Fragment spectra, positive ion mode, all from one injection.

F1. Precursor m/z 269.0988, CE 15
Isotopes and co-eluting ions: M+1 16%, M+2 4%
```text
1. (241.067 999) C15H13OS+ (C2H4 lost)
2. (213.037 782) C13H9OS+ (C4H8 lost)
3. (269.099 726) C17H17OS+ precursor
4. (184.034 548)
5. (225.037 389) C14H9OS+ (C3H8 lost)
6. (197.040 226) C13H9S+ (C4H8O lost)
7. (197.044 208)
8. (242.071 200)
9. (214.038 187)
10. (185.038 158)
11. (212.027 149)
12. (226.041 149)
13. (240.059 128)
14. (226.047 99)
15. (152.061 99)
16. (198.047 90)
17. (165.071 87)
18. (227.044 82)
19. (254.072 81)
20. (239.051 74) C15H11OS+ (C2H6 lost)
21. (253.069 74) C16H13OS+ (CH4 lost)
22. (210.048 59)
23. (153.070 58) C12H9+ (C5H8OS lost)
24. (196.033 52)
25. (193.061 49)
26. (227.031 37)
27. (243.062 36)
28. (186.031 35)
29. (181.066 33)
30. (215.032 32)
31. (115.055 31)
32. (178.076 30)
```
Ion formula probably C17H17OS+. This spectrum alone may not be enough to confirm it. Retention 31.8 min.
Candidates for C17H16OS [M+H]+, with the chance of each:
48% 2,4-Diethyl-thioxanthen-9-one, CCc1cc(CC)c2sc3ccccc3c(=O)c2c1
52% something else

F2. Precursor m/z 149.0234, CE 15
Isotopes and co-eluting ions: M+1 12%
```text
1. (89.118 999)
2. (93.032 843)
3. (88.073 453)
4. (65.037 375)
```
Ion formula probably C8H5O3+. Some main peaks are unassigned, so the spectrum may be mixed. Retention 31.8 min.

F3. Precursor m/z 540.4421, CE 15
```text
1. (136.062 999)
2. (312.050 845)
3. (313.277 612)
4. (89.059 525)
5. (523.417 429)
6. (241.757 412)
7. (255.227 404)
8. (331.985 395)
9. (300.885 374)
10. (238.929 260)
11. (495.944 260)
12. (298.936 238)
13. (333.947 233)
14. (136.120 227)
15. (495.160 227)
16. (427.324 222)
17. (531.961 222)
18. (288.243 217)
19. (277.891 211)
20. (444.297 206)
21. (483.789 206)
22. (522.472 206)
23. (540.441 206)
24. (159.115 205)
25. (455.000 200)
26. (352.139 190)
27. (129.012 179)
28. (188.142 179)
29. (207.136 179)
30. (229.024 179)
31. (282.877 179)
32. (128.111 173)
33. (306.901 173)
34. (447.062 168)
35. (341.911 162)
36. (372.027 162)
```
Precursor loses NH3 to 523.417. Low-mass fragments fit 89.059 C4H9O2+. Possible markers: 89.059 (polyethylene glycol unit). No confident formula. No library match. The spectrum may be mixed. Retention 31.8 min.

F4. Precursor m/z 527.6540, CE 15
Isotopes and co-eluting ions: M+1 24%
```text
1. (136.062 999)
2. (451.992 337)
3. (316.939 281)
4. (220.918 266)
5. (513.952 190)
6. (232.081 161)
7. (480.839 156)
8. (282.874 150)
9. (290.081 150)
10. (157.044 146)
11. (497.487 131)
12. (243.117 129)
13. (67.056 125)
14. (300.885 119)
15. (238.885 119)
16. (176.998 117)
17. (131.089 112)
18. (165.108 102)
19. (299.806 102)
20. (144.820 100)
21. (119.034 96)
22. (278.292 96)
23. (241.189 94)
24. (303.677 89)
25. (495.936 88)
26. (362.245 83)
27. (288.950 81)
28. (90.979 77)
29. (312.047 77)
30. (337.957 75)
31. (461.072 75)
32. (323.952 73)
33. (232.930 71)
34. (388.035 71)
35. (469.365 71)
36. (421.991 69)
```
Likely multiply charged ion. This ion alone may not settle the call. Retention 31.8 min.

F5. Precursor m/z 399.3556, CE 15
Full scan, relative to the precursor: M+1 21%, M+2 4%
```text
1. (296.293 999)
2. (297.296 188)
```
Candidate ion formulas, none certain: C23H47N2O3+ (39% of fragment height). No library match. Retention 31.9 min.

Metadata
MS platform: Waters SYNAPT G2-S
